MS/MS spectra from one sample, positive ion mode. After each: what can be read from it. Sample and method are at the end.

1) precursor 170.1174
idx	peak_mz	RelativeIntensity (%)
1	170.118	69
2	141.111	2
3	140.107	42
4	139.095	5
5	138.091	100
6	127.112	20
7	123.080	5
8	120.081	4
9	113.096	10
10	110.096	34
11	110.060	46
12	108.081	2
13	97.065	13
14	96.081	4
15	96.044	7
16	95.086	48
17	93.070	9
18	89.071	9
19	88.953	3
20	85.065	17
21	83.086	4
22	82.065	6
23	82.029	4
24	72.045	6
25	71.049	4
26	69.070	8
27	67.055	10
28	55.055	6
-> Likely formula C9H15NO2 ([M+H]+, ion C9H16NO2+). Retention 2.5 min.
Fragment ions: m/z 55.055 C4H7+ (loss of C5H9NO2) | m/z 67.055 C5H7+ (loss of C4H9NO2) | m/z 69.070 C5H9+ (loss of C4H7NO2) | m/z 72.045 C3H6NO+ (loss of C6H10O) | m/z 82.065 C5H8N+ (loss of C4H8O2) | m/z 83.086 C6H11+ (loss of C3H5NO2) | m/z 85.065 C5H9O+ (loss of C4H7NO) | m/z 93.070 C7H9+ (loss of C2H7NO2) | m/z 95.086 C7H11+ (loss of C2H5NO2) | m/z 96.044 C5H6NO+ (loss of C4H10O) | m/z 96.081 C6H10N+ (loss of C3H6O2) | m/z 97.065 C6H9O+ (loss of C3H7NO) | m/z 110.060 C6H8NO+ (loss of C3H8O) | m/z 110.096 C7H12N+ (loss of C2H4O2) | m/z 113.096 C7H13O+ (loss of C2H3NO) | m/z 120.081 C8H10N+ (loss of CH6O2) | m/z 123.080 C8H11O+ (loss of CH5NO) | m/z 127.112 C8H15O+ (loss of HNCO) | m/z 138.091 C8H12NO+ (loss of CH4O) | m/z 140.107 C8H14NO+ (loss of CH2O) | m/z 170.118 C9H16NO2+ (precursor)

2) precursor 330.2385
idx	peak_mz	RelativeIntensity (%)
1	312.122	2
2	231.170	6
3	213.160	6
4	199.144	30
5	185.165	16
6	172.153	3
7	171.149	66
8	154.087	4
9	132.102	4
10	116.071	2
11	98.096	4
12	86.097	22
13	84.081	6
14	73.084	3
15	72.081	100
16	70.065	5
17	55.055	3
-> Likely formula C16H31N3O4 ([M+H]+, ion C16H32N3O4+). Retention 2.5 min.
Fragment ions: m/z 70.065 C4H8N+ | m/z 72.081 C4H10N+ | m/z 84.081 C5H10N+ | m/z 86.097 C5H12N+ | m/z 98.096 C6H12N+ | m/z 171.149 C9H19N2O+ (loss of C7H13NO3) | m/z 185.165 C10H21N2O+ (loss of C6H11NO3) | m/z 199.144 C10H19N2O2+ (loss of C6H13NO2) | m/z 213.160 C11H21N2O2+ (loss of C5H11NO2) | m/z 231.170 C11H23N2O3+ (loss of C5H9NO)
Ranked candidates for C16H31N3O4 [M+H]+: Val-Val-Leu, CC(C)CC(NC(=O)C(NC(=O)C(N)C(C)C)C(C)C)C(=O)O: 29% | Val-Val-Ile, CCC(C)C(NC(=O)C(NC(=O)C(N)C(C)C)C(C)C)C(=O)O: 18% | other: 53%

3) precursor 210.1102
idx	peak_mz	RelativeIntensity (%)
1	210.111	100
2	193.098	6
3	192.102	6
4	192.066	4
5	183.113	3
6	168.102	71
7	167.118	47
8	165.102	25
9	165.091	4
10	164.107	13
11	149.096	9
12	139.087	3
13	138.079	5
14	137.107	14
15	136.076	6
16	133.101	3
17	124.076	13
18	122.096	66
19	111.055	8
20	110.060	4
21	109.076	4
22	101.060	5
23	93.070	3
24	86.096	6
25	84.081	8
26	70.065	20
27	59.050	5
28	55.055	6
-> Low-mass fragments fit 165.102 C9H13N2O+, 137.107 C8H13N2+, 136.076 C8H10NO+, 101.060 C5H9O2+, 86.096 C5H12N+, 84.081 C5H10N+, 70.065 C4H8N+, 59.050 C3H7O+, 55.055 C4H7+. No formula scored well. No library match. Retention 2.5 min.

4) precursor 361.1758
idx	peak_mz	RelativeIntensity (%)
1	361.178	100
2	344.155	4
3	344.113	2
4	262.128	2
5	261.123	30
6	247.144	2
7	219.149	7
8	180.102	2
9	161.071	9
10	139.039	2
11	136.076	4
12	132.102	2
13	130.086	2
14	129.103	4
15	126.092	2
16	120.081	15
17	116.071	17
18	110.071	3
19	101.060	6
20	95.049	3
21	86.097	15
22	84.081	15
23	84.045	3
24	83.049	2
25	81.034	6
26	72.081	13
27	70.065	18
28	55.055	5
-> Ranked ion formulas (unconfirmed): C19H25N2O5+ (93% of fragment height). The first would be C19H24N2O5 as [M+H]+. Under C19H25N2O5+: assigned ions: 261.123 C14H17N2O3+, 247.144 C14H19N2O2+, 219.149 C13H19N2O+, 180.102 C10H14NO2+, 161.071 C9H9N2O+, 139.039 C7H7O3+, 136.076 C8H10NO+, 132.102 C6H14NO2+, 130.086 C6H12NO2+, 129.103 C6H13N2O+, 126.092 C7H12NO+, 120.081 C8H10N+, 116.071 C5H10NO2+, 101.060 C5H9O2+, 95.049 C6H7O+, 86.097 C5H12N+, 84.081 C5H10N+, 84.045 C4H6NO+, 83.049 C5H7O+, 81.034 C5H5O+, 72.081 C4H10N+, 70.065 C4H8N+, 55.055 C4H7+. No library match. Retention 2.5 min.

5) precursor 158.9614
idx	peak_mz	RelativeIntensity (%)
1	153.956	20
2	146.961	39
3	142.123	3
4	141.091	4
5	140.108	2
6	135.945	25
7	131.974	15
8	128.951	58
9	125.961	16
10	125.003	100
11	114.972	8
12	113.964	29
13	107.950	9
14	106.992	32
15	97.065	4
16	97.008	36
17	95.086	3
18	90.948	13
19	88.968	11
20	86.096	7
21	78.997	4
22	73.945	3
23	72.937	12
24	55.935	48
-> Reads as inorganic or metal-containing ion. Retention 2.6 min.

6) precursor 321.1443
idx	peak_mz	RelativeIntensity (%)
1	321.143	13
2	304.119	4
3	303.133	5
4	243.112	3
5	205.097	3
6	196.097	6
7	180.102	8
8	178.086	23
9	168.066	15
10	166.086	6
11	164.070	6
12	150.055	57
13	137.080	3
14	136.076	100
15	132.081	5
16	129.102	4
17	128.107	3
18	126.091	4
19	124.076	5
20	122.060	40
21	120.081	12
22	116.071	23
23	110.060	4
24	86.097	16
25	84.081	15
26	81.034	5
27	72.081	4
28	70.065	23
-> Ion formula probably C16H21N2O5+. Retention 2.6 min.
Fragment ions: m/z 70.065 C4H8N+ | m/z 72.081 C4H10N+ | m/z 81.034 C5H5O+ | m/z 84.081 C5H10N+ | m/z 86.097 C5H12N+ | m/z 116.071 C5H10NO2+ | m/z 120.081 C8H10N+ | m/z 122.060 C7H8NO+ (loss of C9H13NO4) | m/z 124.076 C7H10NO+ (loss of C9H11NO4) | m/z 132.081 C9H10N+ (loss of C7H11NO5) | m/z 136.076 C8H10NO+ (loss of C8H11NO4) | m/z 150.055 C8H8NO2+ (loss of C8H13NO3) | m/z 164.070 C9H10NO2+ (loss of C7H11NO3) | m/z 166.086 C9H12NO2+ (loss of C7H9NO3) | m/z 168.066 C8H10NO3+ (loss of C8H11NO2) | m/z 178.086 C10H12NO2+ (loss of C6H9NO3) | m/z 180.102 C10H14NO2+ (loss of C6H7NO3) | m/z 196.097 C10H14NO3+ (loss of C6H7NO2) | m/z 303.133 C16H19N2O4+ (loss of H2O) | m/z 321.143 C16H21N2O5+ (precursor)
Ranked candidates for C16H20N2O5 [M+H]+: CC1=C(O)C(=CO)C(CO)=CN1Cc1cnc(C)c(O)c1CO: 7% | Cc1ncc(Cc2nc(C)c(O)c(CO)c2CO)c(CO)c1O: 4% | Cc1ncc(CO)c(Cc2nc(C)c(O)c(CO)c2CO)c1O: 4% | CC1=C(O)C(=CO)C(CO)=CN1Cc1c(CO)cnc(C)c1O: 3% | other: 82%

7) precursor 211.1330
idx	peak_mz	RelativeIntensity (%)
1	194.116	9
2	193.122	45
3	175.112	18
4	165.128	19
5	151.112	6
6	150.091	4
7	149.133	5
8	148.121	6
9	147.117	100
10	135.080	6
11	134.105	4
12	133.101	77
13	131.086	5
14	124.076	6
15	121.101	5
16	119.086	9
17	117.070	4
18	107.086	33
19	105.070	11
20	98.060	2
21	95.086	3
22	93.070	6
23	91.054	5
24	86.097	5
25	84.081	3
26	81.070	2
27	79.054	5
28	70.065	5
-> Tentatively the lipid FA 12:3;O (C12H18O3, [M+H]+). Retention 2.6 min.
Fragment ions: m/z 79.054 C6H7+ (loss of C6H12O3) | m/z 91.054 C7H7+ (loss of C5H12O3) | m/z 93.070 C7H9+ (loss of C5H10O3) | m/z 105.070 C8H9+ (loss of C4H10O3) | m/z 107.086 C8H11+ (loss of C4H8O3) | m/z 119.086 C9H11+ (loss of C3H8O3) | m/z 121.101 C9H13+ (loss of C3H6O3) | m/z 131.086 C10H11+ (loss of C2H8O3) | m/z 133.101 C10H13+ (loss of C2H6O3) | m/z 135.080 C9H11O+ (loss of C3H8O2) | m/z 147.117 C11H15+ (loss of CH2O2 + H2O) | m/z 149.133 C11H17+ (loss of CH2O3) | m/z 151.112 C10H15O+ (loss of C2H4O2) | m/z 165.128 C11H17O+ (loss of CH2O2) | m/z 175.112 C12H15O+ (loss of 2 H2O) | m/z 193.122 C12H17O2+ (loss of H2O)

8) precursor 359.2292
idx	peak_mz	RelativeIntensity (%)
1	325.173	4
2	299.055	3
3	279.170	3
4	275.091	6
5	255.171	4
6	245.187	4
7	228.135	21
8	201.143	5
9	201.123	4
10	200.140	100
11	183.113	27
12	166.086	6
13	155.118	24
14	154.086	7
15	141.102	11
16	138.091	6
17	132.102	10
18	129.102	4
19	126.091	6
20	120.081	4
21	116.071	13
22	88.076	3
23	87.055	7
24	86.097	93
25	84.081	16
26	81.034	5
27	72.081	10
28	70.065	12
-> Tentatively Asn-Leu-Ile, CCC(C)C(NC(=O)C(CC(C)C)NC(=O)C(N)CC(N)=O)C(=O)O or a related isomer (C16H30N4O5, [M+H]+). Likely class: Polypeptides. Retention 2.6 min.
Fragment ions: m/z 70.065 C4H8N+ | m/z 72.081 C4H10N+ | m/z 81.034 C5H5O+ | m/z 84.081 C5H10N+ | m/z 86.097 C5H12N+ | m/z 87.055 C3H7N2O+ | m/z 116.071 C5H10NO2+ | m/z 126.091 C7H12NO+ | m/z 132.102 C6H14NO2+ | m/z 138.091 C8H12NO+ | m/z 141.102 C7H13N2O+ | m/z 154.086 C8H12NO2+ | m/z 155.118 C8H15N2O+ | m/z 166.086 C9H12NO2+ (loss of C7H19N3O3) | m/z 183.113 C9H15N2O2+ (loss of C7H16N2O3) | m/z 200.140 C9H18N3O2+ (loss of C7H13NO3) | m/z 201.123 C9H17N2O3+ (loss of C7H14N2O2) | m/z 228.135 C10H18N3O3+ (loss of C6H13NO2) | m/z 245.187 C12H25N2O3+ (loss of C4H6N2O2)

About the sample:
Organism: Homo sapiens
Mass spectrometer: Q Exactive
Method: C18 RP UHPLC positive, Q Exactive
Material: stool
Treatment: stored dry (no buffer)
Dataset: Neurogerm Core buffer-stored samples.
MassIVE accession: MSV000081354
